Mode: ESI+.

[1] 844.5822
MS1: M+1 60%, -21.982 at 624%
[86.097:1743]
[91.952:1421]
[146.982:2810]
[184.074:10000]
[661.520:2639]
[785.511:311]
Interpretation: Tentative composition C49H83NO8P+. Observed at 595 s. Energy setting: 27.5.
Assigned peaks: 86.097 C5H12N+; 184.074 C5H15NO4P+

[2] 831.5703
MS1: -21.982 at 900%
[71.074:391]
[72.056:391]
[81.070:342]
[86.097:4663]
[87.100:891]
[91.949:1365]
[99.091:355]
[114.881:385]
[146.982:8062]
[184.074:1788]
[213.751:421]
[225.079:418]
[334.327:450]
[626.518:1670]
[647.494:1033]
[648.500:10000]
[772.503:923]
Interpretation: Probably PC 38:5, C46H82NO8P, as [M+Na]+. The selected precursor is its M+1 isotope peak. Confidence 0.84. Observed at 598 s. Energy setting: 27.5.

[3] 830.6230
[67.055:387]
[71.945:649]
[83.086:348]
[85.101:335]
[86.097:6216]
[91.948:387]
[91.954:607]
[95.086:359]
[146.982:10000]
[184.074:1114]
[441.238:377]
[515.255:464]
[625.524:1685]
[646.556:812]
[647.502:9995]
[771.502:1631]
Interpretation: Lipid SM 42:5;O2 (C47H87N2O6P, [M+Na]+); chains and positions are not fixed. The selected precursor is its M+1 isotope peak. Confidence 0.90. The spectrum may be mixed. Observed at 599 s. Energy setting: 27.5.

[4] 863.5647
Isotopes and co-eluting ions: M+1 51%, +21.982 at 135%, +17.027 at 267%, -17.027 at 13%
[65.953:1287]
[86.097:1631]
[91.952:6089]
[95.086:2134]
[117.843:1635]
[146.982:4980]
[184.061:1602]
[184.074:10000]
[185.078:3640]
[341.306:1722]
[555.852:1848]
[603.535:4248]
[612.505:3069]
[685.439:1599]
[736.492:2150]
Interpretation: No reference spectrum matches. No confident formula. Small ions: 95.086 C7H11+, 86.097 C5H12N+. Observed at 599 s. Energy setting: 27.5.

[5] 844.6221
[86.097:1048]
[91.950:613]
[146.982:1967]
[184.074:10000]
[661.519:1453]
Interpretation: A weak lead: PC O-42:8, C50H86NO7P, [M+H]+. This scan alone may not settle the call. Confidence 0.69. The spectrum may be mixed. Observed at 599 s. Energy setting: 27.5.
Assigned peaks: 86.097 C5H12N+; 184.074 C5H15NO4P+

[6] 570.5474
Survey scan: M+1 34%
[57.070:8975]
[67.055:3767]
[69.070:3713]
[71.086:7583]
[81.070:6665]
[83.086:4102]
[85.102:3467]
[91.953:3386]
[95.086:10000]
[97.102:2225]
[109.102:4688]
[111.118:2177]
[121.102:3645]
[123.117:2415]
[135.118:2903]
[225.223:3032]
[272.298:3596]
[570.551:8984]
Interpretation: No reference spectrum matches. Tentative formulas, best first: C35H72NO4+ (92% of fragment height). If C35H72NO4+: assigned ions: 272.298 C17H38NO+, 225.223 C15H29O+, 135.118 C10H15+, 123.117 C9H15+, 121.102 C9H13+, 111.118 C8H15+, 109.102 C8H13+, 97.102 C7H13+, 95.086 C7H11+, 85.102 C6H13+, 83.086 C6H11+, 81.070 C6H9+, 71.086 C5H11+, 69.070 C5H9+, 67.055 C5H7+, 57.070 C4H9+. Observed at 601 s. Energy setting: 27.5.

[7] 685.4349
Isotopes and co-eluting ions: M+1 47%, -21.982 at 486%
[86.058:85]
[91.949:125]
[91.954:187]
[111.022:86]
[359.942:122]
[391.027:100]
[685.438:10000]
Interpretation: Tentative composition C42H63NaO4P+. Another ion of the same compound would help confirm this. Observed at 601 s. Energy setting: 27.5.

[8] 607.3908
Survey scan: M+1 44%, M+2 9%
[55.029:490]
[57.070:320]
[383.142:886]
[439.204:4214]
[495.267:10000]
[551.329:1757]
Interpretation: Ion C38H56O4P+, likely [M+H]+ of C38H55O4P; structure open. Confidence 0.88. Observed at 601 s. Energy setting: 27.5.
Structure candidates for C38H55O4P [M+H]+, most likely first: CC(C)(C)c1ccc(OP(=O)(Oc2ccc(C(C)(C)C)cc2C(C)(C)C)Oc2ccc(C(C)(C)C)cc2C(C)(C)C)cc1 (in silico): 0.16; (2-tert-butylphenyl) bis(2,4-ditert-butylphenyl) phosphate, CC(C)(C)c1ccc(OP(=O)(Oc2ccccc2C(C)(C)C)Oc2ccc(C(C)(C)C)cc2C(C)(C)C)c(C(C)(C)C)c1: 0.04; other: 0.80
Assigned peaks: 383.142 C22H24O4P+; 439.204 C26H32O4P+ (loss of C12H24); 495.267 C30H40O4P+ (loss of C8H16); 551.329 C34H48O4P+ (loss of C4H8)

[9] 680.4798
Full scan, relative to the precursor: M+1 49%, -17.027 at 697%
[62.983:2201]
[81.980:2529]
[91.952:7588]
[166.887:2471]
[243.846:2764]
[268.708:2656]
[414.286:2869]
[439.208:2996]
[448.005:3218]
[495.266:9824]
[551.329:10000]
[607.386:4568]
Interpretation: Ion formula C42H67NO4P+; adduct and structure open. Another ion of the same compound would help confirm this. Observed at 601 s. Energy setting: 27.5.

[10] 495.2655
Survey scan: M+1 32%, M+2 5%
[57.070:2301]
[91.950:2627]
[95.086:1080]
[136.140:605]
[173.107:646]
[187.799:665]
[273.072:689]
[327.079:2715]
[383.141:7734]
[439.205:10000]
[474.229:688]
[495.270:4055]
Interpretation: Ion C30H40O4P+, likely [M+H]+ of C30H39O4P; structure open. Confidence 0.88. Observed at 601 s. Energy setting: 27.5.
Structure candidates for C30H39O4P [M+H]+, most likely first: tris(4-tert-butylphenyl) phosphate, CC(C)(C)c1ccc(OP(=O)(Oc2ccc(C(C)(C)C)cc2)Oc2ccc(C(C)(C)C)cc2)cc1: 0.23; Tris(tert-butylphenyl) phosphate, CC(C)(C)c1ccccc1OP(=O)(Oc1ccccc1C(C)(C)C)Oc1ccccc1C(C)(C)C: 0.08; other: 0.69
Assigned peaks: 57.070 C4H9+; 95.086 C7H11+; 327.079 C18H16O4P+ (loss of C12H24); 383.141 C22H24O4P+ (loss of C8H16); 439.205 C26H32O4P+ (loss of C4H8); 495.270 C30H40O4P+ precursor

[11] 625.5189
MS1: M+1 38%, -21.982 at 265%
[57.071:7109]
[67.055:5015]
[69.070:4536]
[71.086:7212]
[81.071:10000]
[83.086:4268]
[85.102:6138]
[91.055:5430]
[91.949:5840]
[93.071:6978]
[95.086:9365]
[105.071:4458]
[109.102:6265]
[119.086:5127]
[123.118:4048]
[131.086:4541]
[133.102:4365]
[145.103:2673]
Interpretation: Tentative composition C39H70NaO4+. Another ion of the same compound would help confirm this. Confidence 0.88. Observed at 602 s. Energy setting: 27.5.
Assigned peaks: 57.071 C4H9+; 67.055 C5H7+; 69.070 C5H9+; 71.086 C5H11+; 81.071 C6H9+; 83.086 C6H11+; 85.102 C6H13+; 91.055 C7H7+; 93.071 C7H9+; 95.086 C7H11+; 105.071 C8H9+; 109.102 C8H13+; 119.086 C9H11+; 123.118 C9H15+; 131.086 C10H11+; 133.102 C10H13+; 145.103 C11H13+

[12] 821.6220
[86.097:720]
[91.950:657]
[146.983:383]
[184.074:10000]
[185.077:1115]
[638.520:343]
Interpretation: Probably PC O-40:6, C48H86NO7P, as [M+H]+. The selected precursor is its M+1 isotope peak. Confidence 0.77. Observed at 602 s. Energy setting: 27.5.

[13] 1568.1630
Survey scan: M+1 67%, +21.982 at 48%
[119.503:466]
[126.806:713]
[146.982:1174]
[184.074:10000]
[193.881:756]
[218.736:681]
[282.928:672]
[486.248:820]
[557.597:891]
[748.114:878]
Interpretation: Probably PC O-36:4;O, C44H82NO8P, as [2M+H]+. Another ion of the same compound would help confirm this. Confidence 0.75. Observed at 602 s. Energy setting: 27.5.
Assigned peaks: 184.074 C5H15NO4P+; 282.928 C2H5O12P2+

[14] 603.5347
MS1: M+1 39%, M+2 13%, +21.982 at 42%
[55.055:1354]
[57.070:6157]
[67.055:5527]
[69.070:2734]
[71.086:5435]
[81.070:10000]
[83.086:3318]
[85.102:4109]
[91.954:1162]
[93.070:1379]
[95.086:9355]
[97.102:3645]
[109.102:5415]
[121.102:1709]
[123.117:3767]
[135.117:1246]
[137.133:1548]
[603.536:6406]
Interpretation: Ion C39H71O4+, likely [M+H-H2O]+ of C39H72O5; structure open. Confidence 0.89. Observed at 604 s. Energy setting: 27.5.
Assigned peaks: 55.055 C4H7+; 57.070 C4H9+; 67.055 C5H7+; 69.070 C5H9+; 71.086 C5H11+; 81.070 C6H9+; 83.086 C6H11+; 85.102 C6H13+; 93.070 C7H9+; 95.086 C7H11+; 97.102 C7H13+; 109.102 C8H13+; 121.102 C9H13+; 123.117 C9H15+; 135.117 C10H15+; 137.133 C10H17+; 603.536 C39H71O4+ precursor

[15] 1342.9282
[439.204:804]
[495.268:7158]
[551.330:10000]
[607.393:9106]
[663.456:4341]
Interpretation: Ion formula C84H130NO8P2+; adduct and structure open. Another ion of the same compound would help confirm this. Some main peaks are unassigned, so the spectrum may be mixed. Observed at 604 s. Energy setting: 27.5.

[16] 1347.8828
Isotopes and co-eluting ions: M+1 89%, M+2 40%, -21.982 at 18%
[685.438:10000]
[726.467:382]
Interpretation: Ion formula C84H126NaO8P2+; adduct and structure open. Another ion of the same compound would help confirm this. Some main peaks are unassigned, so the spectrum may be mixed. Observed at 604 s. Energy setting: 27.5.

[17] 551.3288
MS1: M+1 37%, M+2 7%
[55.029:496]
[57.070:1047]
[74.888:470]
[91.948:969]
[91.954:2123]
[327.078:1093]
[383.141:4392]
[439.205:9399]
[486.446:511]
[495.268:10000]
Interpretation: Tentatively bis(2,4-ditert-butylphenyl) phenyl phosphate, CC(C)(C)c1ccc(OP(=O)(Oc2ccccc2)Oc2ccc(C(C)(C)C)cc2C(C)(C)C)c(C(C)(C)C)c1 (C34H47O4P, [M+H]+). Likely class: Organic phosphoric acids and derivatives. Confidence 0.54. Observed at 604 s. Energy setting: 27.5.
Structure candidates for C34H47O4P [M+H]+, most likely first: bis(2,4-ditert-butylphenyl) phenyl phosphate, CC(C)(C)c1ccc(OP(=O)(Oc2ccccc2)Oc2ccc(C(C)(C)C)cc2C(C)(C)C)c(C(C)(C)C)c1: 0.54; other: 0.46
Assigned peaks: 57.070 C4H9+; 327.078 C18H16O4P+; 383.141 C22H24O4P+ (loss of C12H24); 439.205 C26H32O4P+ (loss of C8H16); 495.268 C30H40O4P+ (loss of C4H8)

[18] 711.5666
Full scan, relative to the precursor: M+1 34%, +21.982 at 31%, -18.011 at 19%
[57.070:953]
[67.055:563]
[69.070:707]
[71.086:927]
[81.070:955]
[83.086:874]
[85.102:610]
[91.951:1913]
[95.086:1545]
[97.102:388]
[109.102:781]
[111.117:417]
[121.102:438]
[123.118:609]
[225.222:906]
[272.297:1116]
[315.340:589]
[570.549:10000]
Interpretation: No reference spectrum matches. No confident formula. Losses from the precursor: C2H8NO4P to 570.549. Small ions: 123.118 C9H15+, 109.102 C8H13+, 95.086 C7H11+, 85.102 C6H13+, 83.086 C6H11+, 81.070 C6H9+, 71.086 C5H11+, 69.070 C5H9+, 67.055 C5H7+, 57.070 C4H9+. Observed at 604 s. Energy setting: 27.5.

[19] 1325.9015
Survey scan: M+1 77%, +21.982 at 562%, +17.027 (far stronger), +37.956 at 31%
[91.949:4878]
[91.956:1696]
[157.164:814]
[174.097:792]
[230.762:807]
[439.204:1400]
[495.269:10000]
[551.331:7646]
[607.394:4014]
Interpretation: Ion formula C84H127O8P2+; adduct and structure open. Another ion of the same compound would help confirm this. Some main peaks are unassigned, so the spectrum may be mixed. Observed at 605 s. Energy setting: 27.5.

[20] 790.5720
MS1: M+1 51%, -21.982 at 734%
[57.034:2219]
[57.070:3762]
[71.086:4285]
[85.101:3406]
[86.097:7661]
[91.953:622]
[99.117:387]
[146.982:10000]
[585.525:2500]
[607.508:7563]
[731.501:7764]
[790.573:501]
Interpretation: Ion C44H82NNaO7P+, likely [M+Na]+ of C44H82NO7P; structure open. Likely class: Glycerophospholipids. Confidence 0.77. Observed at 607 s. Energy setting: 27.5.
Assigned peaks: 57.034 C3H5O+; 57.070 C4H9+; 71.086 C5H11+; 85.101 C6H13+; 86.097 C5H12N+; 146.982 C2H5NaO4P+; 731.501 C41H73NaO7P+ (loss of C3H9N); 790.573 C44H82NNaO7P+ precursor

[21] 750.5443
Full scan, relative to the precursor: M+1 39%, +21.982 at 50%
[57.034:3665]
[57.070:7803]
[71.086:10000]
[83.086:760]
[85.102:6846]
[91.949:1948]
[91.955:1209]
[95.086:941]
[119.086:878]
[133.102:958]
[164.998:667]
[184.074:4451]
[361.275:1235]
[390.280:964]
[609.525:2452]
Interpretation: Ion formula C43H77NO7P+; adduct and structure open. Likely class: Glycerophospholipids. This scan alone may not settle the call. Confidence 0.90. Observed at 608 s. Energy setting: 27.5.
Assigned peaks: 57.034 C3H5O+; 57.070 C4H9+; 71.086 C5H11+; 83.086 C6H11+; 85.102 C6H13+; 95.086 C7H11+; 119.086 C9H11+; 133.102 C10H13+; 184.074 C5H15NO4P+; 361.275 C23H37O3+

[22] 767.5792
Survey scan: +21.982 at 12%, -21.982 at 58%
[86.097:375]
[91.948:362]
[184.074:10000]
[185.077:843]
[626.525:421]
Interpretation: Ion formula C44H81NO7P+; adduct and structure open. The selected precursor is its M+1 isotope peak. Confidence 0.98. Observed at 608 s. Energy setting: 27.5.

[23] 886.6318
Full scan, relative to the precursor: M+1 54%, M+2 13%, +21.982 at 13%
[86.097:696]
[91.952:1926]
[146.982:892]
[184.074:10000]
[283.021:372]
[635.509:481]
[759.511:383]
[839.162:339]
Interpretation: Ion C52H89NO8P+, likely [M+H]+ of C52H88NO8P; structure open. Likely class: Glycerophospholipids. Confidence 0.84. Observed at 608 s. Energy setting: 27.5.
Assigned peaks: 86.097 C5H12N+; 184.074 C5H15NO4P+; 635.509 C42H67O4+

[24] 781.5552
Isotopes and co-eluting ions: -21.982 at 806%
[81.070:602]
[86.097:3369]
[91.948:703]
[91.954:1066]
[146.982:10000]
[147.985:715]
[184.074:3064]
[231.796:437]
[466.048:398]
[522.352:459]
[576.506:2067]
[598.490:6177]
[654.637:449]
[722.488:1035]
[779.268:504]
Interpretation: Probably PC 34:2, C42H80NO8P, as [M+Na]+. The selected precursor is its M+1 isotope peak. Confidence 0.85. Observed at 610 s. Energy setting: 27.5.

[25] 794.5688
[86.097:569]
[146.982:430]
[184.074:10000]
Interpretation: Tentative composition C45H81NO8P+. The spectrum may be mixed. Observed at 610 s. Energy setting: 27.5.
Assigned peaks: 86.097 C5H12N+; 184.074 C5H15NO4P+

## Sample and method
Mass spectrometer: Thermo Q Exactive Orbitrap
This injection: run type: pooled QC; material: Blood (plasma); chromatography: Reversed phase; Thermo Acclaim C30 (150 x 2.1mm,3um)
Title: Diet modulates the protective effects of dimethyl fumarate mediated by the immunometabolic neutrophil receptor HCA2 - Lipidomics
